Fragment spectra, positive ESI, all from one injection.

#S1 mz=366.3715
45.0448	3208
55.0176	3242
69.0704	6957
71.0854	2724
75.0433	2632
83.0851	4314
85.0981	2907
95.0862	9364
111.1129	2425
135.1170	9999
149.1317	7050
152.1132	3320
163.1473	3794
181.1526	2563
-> Best ion formula, uncertain: C24H48NO+. It comes off at 127.2 min.
Peaks:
  m/z 163.1473 C12H19+
  m/z 149.1317 C11H17+
  m/z 135.1170 C10H15+
  m/z 95.0862 C7H11+
  m/z 83.0851 C6H11+
  m/z 71.0854 C5H11+
  m/z 69.0704 C5H9+
  m/z 55.0176 C3H3O+

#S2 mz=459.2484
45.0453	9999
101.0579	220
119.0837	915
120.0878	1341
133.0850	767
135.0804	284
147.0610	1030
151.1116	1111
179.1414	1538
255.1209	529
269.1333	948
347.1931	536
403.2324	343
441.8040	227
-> Best ion formula, uncertain: C25H35N2O6+. This spectrum alone may not be enough to confirm it. It comes off at 128.5 min.
Peaks:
  m/z 255.1209 C13H19O5+
  m/z 151.1116 C10H15O+

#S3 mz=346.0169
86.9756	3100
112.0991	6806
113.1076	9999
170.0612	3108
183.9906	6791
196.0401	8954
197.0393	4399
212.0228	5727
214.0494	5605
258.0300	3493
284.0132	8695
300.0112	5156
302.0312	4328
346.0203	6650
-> Candidate ion formulas, none certain: C13H14Cl2N3O2S+ 0.48. Mass differences fit CH2O2 to 300.0112. Low-mass fragments fit 113.1076 C6H13N2+. It comes off at 73.4 min.

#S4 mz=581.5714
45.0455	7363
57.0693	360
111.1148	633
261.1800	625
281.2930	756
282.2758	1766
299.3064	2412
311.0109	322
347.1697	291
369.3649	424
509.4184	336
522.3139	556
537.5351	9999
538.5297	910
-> Candidate ion formulas, none certain: C35H73N4O2+ 0.16. It comes off at 127.4 min.

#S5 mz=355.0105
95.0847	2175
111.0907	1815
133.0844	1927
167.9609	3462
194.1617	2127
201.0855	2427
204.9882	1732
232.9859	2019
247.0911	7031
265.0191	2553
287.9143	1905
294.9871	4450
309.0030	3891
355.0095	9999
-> Low-mass fragments fit 111.0907 C6H11N2+, 95.0847 C7H11+. It comes off at 75.1 min.

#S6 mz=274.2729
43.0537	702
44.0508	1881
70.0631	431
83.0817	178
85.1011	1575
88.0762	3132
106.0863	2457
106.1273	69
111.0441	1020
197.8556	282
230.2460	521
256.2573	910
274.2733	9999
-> Ion formula C16H36NO2+; adduct and structure open. It comes off at 105.7 min.
Peaks:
  m/z 274.2733 C16H36NO2+ (precursor)
  m/z 230.2460 C14H32NO+ (C2H4O lost)
  m/z 106.0863 C4H12NO2+
  m/z 88.0762 C4H10NO+
  m/z 85.1011 C6H13+
  m/z 43.0537 C3H7+
Ranked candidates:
  Palmitic acid, CCCCCCCCCCCCCCCC(=O)O as [M+NH4]+ 0.30
  Lauryldiethanolamine, CCCCCCCCCCCCN(CCO)CCO as [M+H]+ 0.24
  none of these 0.46

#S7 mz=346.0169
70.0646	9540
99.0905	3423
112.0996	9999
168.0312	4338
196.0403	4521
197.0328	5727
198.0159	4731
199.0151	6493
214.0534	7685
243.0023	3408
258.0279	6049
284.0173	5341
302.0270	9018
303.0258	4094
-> Mass differences fit CO2 to 302.0270. Low-mass fragments fit 99.0905 C5H11N2+, 70.0646 C4H8N+. Commonly read as 70.0646 (proline immonium), though other structures fit. It comes off at 74.5 min.

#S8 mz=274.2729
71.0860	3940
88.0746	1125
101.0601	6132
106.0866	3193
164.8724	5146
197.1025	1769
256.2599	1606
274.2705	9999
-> Low-mass fragments fit 106.0866 C4H12NO2+, 88.0746 C4H10NO+, 71.0860 C5H11+. It comes off at 119.8 min.

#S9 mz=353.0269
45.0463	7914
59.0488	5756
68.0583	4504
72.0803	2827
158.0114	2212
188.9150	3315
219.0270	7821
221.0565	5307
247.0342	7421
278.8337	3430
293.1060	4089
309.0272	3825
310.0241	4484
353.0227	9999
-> Low-mass fragments fit 72.0803 C4H10N+, 59.0488 C3H7O+. It comes off at 75.7 min.

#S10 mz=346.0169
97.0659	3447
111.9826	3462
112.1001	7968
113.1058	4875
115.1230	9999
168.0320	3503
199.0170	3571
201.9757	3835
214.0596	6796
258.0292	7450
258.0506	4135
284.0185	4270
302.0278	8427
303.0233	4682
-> Mass differences fit CO2 to 302.0278. Low-mass fragments fit 115.1230 C6H15N2+. It comes off at 75.0 min.

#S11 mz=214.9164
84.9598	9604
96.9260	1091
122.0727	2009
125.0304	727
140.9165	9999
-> Likely inorganic or metal-containing ion. It comes off at 75.1 min.

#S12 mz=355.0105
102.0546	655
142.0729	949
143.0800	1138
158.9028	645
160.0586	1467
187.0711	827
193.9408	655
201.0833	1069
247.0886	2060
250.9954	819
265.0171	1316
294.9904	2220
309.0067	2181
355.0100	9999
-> Best ion formula, uncertain: C15H10ClF2N2O2S+. It comes off at 74.5 min.

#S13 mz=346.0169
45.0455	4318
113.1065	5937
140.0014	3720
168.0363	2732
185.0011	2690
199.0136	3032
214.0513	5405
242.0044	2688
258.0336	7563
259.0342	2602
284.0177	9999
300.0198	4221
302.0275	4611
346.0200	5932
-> Mass differences fit CO2 to 302.0275. Low-mass fragments fit 113.1065 C6H13N2+. It comes off at 73.9 min.

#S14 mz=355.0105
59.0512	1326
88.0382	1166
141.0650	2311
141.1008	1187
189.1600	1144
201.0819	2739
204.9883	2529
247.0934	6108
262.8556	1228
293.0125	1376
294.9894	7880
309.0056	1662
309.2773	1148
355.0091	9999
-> Best ion formula, uncertain: C15H10ClF2N2O2S+. It comes off at 74.0 min.

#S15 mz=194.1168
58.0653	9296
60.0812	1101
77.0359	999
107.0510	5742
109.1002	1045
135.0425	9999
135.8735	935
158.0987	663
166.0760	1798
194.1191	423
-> Best ion formula, uncertain: C11H16NO2+. This spectrum alone may not be enough to confirm it. Much of the strong signal is not assigned to this ion. It comes off at 108.3 min.

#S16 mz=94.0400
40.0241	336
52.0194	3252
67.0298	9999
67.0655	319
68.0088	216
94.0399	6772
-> Mass differences fit HCN to 67.0298. Low-mass fragments fit 67.0298 C3H3N2+. It comes off at 81.7 min.

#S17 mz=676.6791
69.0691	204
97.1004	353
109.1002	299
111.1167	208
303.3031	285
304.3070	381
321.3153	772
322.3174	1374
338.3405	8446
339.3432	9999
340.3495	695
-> Ion formula C44H87N2O2+; adduct and structure open. The selected precursor is its M+1 isotope peak. It comes off at 127.1 min.

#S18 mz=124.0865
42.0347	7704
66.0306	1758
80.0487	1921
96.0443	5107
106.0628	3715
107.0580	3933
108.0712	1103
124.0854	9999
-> Ion C6H10N3+, likely [M+H]+ of C6H9N3; structure open. It comes off at 100.5 min.

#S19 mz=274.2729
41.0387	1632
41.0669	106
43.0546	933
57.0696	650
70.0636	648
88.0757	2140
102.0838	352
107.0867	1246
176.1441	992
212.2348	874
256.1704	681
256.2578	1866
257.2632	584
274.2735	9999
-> Ion formula C16H36NO2+; adduct and structure open. It comes off at 110.7 min.

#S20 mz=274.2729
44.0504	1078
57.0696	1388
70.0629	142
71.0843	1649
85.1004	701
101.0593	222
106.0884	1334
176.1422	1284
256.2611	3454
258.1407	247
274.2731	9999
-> Ion C16H36NO2+, likely [M+H]+ of C16H35NO2; structure open. It comes off at 108.0 min.

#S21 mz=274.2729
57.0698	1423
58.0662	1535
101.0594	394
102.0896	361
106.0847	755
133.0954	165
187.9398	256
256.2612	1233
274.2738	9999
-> Ion formula C16H36NO2+; adduct and structure open. It comes off at 114.0 min.

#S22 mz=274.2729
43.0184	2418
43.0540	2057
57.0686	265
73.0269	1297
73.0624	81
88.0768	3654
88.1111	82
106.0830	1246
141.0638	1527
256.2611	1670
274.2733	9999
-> Ion formula C16H36NO2+; adduct and structure open. It comes off at 120.4 min.

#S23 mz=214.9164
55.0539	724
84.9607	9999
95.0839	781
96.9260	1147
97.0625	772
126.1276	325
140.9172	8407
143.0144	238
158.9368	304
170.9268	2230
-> Likely inorganic or metal-containing ion. It comes off at 73.9 min.

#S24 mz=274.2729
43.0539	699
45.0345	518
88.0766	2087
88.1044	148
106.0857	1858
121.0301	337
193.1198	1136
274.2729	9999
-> Ion formula C16H36NO2+; adduct and structure open. It comes off at 125.7 min.

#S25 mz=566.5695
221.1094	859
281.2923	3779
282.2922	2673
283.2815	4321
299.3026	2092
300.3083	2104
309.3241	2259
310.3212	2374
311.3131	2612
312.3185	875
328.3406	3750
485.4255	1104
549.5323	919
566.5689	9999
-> Unknown. It comes off at 127.6 min.

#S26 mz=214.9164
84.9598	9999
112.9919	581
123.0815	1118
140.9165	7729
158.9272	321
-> Likely inorganic or metal-containing ion. It comes off at 73.4 min.

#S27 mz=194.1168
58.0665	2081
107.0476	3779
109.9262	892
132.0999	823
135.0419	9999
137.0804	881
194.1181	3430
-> Best ion formula, uncertain: C11H16NO2+. This spectrum alone may not be enough to confirm it. Much of the strong signal is not assigned to this ion. It comes off at 113.1 min.

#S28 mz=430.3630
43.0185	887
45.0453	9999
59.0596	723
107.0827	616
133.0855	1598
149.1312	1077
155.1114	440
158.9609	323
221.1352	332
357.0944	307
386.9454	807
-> Candidate ion formulas, none certain: C23H48N3O4+ 0.51. Top candidate: [M+H]+ of C23H47N3O4. Under C23H48N3O4+: peaks explained: 149.1312 C11H17+, 59.0596 C2H7N2+, 43.0185 C2H3O+. It comes off at 94.6 min.

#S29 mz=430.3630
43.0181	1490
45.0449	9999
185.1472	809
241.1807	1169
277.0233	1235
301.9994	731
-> Candidate ion formulas, none certain: C23H48N3O4+ 0.45. Low-mass fragments fit 43.0181 C2H3O+. It comes off at 99.1 min.

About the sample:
Sample origin: Homo sapiens
Mass spectrometer: 6545 Q-TOF LC/MS
Data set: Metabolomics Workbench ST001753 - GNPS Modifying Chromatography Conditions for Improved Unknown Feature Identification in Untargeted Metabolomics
Keywords: GNPS
Repository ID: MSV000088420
